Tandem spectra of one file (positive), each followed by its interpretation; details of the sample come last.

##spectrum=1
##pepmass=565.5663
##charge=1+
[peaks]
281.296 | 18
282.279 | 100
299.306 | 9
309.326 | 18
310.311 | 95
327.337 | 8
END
Likely N-[2-(hexadecanoylamino)ethyl]octadecanamide, CCCCCCCCCCCCCCCCCC(=O)NCCNC(=O)CCCCCCCCCCCCCCC or a close isomer (C36H72N2O2, [M+H]+). Class: Fatty Acyls. (p = 0.73). Retention time: 16.4 min.
Annotated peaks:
  327.337: C20H43N2O+
  310.311: C20H40NO+
  309.326: C20H41N2+
  299.306: C18H39N2O+
  282.279: C18H36NO+
  281.296: C18H37N2+
Chance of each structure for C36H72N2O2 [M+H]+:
  N-[2-(hexadecanoylamino)ethyl]octadecanamide, CCCCCCCCCCCCCCCCCC(=O)NCCNC(=O)CCCCCCCCCCCCCCC 0.73
  other 0.27

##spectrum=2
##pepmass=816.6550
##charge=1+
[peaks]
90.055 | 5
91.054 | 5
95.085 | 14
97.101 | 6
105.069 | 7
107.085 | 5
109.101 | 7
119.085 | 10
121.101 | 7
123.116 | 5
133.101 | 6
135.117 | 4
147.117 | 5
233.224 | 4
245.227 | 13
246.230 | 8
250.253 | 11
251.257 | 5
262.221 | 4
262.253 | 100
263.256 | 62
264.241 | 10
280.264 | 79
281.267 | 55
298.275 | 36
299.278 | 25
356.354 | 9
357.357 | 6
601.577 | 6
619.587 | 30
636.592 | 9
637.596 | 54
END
Likely formula C46H89NO10 ([M+H]+, ion C46H90NO10+). (p = 0.77). Retention time: 16.4 min.
Annotated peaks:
  636.592: C40H78NO4+
  601.577: C37H77O5+
  280.264: C18H34NO+
  262.253: C18H32N+
  250.253: C17H32N+
  245.227: C18H29+
  147.117: C11H15+
  135.117: C10H15+
  133.101: C10H13+
  123.116: C9H15+
  121.101: C9H13+
  119.085: C9H11+
  109.101: C8H13+
  107.085: C8H11+
  105.069: C8H9+
  97.101: C7H13+
  95.085: C7H11+
  91.054: C7H7+
  90.055: C3H8NO2+

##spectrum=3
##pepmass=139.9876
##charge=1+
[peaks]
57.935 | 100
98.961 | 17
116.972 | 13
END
Likely inorganic or metal-containing ion. (p = 0.80). Retention time: 16.4 min.

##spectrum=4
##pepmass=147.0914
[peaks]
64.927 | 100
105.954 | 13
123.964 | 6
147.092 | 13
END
Ion formula probably C9H11N2+. This spectrum alone may not be enough to confirm it. Some main peaks are unassigned, so the spectrum may be mixed. Retention time: 16.4 min.

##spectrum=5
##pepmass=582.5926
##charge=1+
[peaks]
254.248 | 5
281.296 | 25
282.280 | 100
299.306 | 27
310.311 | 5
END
Ion formula probably C36H76N3O2+. (p = 0.51). Retention time: 16.4 min.
Annotated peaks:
  310.311: C20H40NO+
  299.306: C18H39N2O+
  282.280: C18H36NO+
  254.248: C16H32NO+
Chance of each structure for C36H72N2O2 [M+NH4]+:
  N-[2-(hexadecanoylamino)ethyl]octadecanamide, CCCCCCCCCCCCCCCCCC(=O)NCCNC(=O)CCCCCCCCCCCCCCC 0.43
  other 0.57

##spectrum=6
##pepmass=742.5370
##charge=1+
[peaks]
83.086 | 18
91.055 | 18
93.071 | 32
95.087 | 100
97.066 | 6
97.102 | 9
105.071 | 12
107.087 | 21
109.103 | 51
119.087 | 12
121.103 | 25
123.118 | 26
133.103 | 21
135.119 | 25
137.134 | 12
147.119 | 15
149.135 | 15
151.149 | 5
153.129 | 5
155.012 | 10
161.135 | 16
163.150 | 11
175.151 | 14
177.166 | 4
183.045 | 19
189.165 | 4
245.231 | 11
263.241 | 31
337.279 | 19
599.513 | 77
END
Ion formula C41H77NO8P+; adduct and structure open. Retention time: 16.4 min.

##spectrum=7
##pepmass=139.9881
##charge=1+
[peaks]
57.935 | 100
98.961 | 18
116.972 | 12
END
Likely inorganic or metal-containing ion. (p = 0.80). Retention time: 16.4 min.

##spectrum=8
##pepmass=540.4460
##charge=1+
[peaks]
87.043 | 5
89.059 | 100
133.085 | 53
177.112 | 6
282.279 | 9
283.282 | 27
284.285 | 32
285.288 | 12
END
Tentatively CCCCCCCCCCCCCCOCCOCCOCCOCCOCCOCCOCCO or a related isomer (C28H58O8, [M+NH4]+). Class: Organooxygen compounds. This scan alone may not settle the call. (p = 0.54). Retention time: 16.5 min.
Annotated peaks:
  282.279: C18H36NO+
  87.043: C4H7O2+
Chance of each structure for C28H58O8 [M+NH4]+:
  CCCCCCCCCCCCCCOCCOCCOCCOCCOCCOCCOCCO 0.54
  other 0.46

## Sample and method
Organism or sample type: Piper
Mass spectrometer: Orbitrap ID-X
Preparation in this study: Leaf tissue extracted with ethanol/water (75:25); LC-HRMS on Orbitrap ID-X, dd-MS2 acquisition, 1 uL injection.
This injection: method: LC-HRMS Orbitrap ID-X, dd-MS2, 1 uL injection; material: leaf; extract: ethanol/water 75:25
Dataset: Piper Plants LC-HRMS Screening
